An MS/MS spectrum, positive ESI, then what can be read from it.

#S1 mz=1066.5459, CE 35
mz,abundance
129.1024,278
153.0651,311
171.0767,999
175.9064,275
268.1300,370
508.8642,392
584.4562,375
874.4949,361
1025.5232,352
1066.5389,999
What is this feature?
Small ions: 129.1024 C6H13N2O+. Formula: undetermined. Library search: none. RT = 1.5 min

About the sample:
Species: Homo sapiens
Instrument: Obitrap ID-X Tribrid
This injection: method: reversed-phase C18, positive ESI, lipidomics; decomposition stage: Fresh; material: tibial bone; time: 2-10 days (fresh, pre-placement); clinical group: deceased body donor
Data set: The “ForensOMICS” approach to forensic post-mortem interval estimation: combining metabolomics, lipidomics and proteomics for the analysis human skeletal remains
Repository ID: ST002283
